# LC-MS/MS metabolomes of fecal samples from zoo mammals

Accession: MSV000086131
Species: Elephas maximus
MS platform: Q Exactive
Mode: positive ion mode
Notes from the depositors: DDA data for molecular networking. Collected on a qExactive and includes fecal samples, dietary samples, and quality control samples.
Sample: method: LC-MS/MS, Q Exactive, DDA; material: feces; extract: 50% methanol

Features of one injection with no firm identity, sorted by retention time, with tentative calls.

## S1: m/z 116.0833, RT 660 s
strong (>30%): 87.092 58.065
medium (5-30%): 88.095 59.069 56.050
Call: Low-mass fragments fit 58.065 C3H8N+, 56.050 C3H6N+.

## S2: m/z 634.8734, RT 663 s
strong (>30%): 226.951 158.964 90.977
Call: Likely inorganic or metal-containing ion. Estimated probability 0.80.

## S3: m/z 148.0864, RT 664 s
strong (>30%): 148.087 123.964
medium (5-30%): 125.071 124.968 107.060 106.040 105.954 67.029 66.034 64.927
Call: Best ion formula, uncertain: C8H10N3+.

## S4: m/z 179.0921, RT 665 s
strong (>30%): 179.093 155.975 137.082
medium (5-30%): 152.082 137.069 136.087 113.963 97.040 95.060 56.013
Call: Best ion formula, uncertain: C8H11N4O+. Estimated probability 0.80.
Peak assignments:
  56.013 C2H2NO+
  95.060 C5H7N2+ (C3H4N2O lost)
  97.040 C4H5N2O+ (C4H6N2 lost)
  136.087 C7H10N3+ (HNCO lost)
  137.082 C6H9N4+ (C2H2O lost)
  152.082 C7H10N3O+ (HCN lost)
  179.093 C8H11N4O+ (precursor)

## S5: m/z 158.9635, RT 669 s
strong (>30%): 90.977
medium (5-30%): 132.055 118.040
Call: No confident match or formula.

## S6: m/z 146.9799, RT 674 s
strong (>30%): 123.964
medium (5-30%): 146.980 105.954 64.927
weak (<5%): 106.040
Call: Likely magnesium adduct ion: MgC2H4N2O2Cl+. Estimated probability 0.69.

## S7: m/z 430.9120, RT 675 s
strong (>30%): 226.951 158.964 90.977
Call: Likely salt cluster ion: C6H6O12Na7+. Estimated probability 0.84.

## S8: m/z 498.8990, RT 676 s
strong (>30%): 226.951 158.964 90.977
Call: Likely salt cluster ion: C7H3O10F6Na6+. Estimated probability 0.96.

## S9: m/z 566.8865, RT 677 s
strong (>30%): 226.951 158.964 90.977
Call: Likely inorganic or metal-containing ion. Estimated probability 0.80.

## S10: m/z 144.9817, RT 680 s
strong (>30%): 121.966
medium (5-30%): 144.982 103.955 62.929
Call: Likely inorganic or metal-containing ion. Estimated probability 0.80.

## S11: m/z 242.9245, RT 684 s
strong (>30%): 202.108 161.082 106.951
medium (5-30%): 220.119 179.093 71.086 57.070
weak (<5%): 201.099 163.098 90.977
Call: Not annotated.

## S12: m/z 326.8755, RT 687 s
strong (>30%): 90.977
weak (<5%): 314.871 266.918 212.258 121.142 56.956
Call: Likely inorganic or metal-containing ion. Estimated probability 0.65.

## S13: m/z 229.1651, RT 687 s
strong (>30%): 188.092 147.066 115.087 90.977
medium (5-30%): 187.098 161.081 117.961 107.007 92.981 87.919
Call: The ion is C10H21N4O2+. This scan alone may not settle the call.

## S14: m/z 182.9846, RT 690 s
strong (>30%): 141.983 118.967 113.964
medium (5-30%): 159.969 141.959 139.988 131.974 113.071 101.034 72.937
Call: Likely inorganic or metal-containing ion. Estimated probability 0.80.

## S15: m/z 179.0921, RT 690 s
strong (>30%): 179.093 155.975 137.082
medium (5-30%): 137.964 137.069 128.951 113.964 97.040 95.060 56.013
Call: Best ion formula, uncertain: C8H11N4O+. Estimated probability 0.80.
Peak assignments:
  56.013 C2H2NO+
  95.060 C5H7N2+ (C3H4N2O lost)
  97.040 C4H5N2O+ (C4H6N2 lost)
  137.082 C6H9N4+ (C2H2O lost)
  179.093 C8H11N4O+ (precursor)
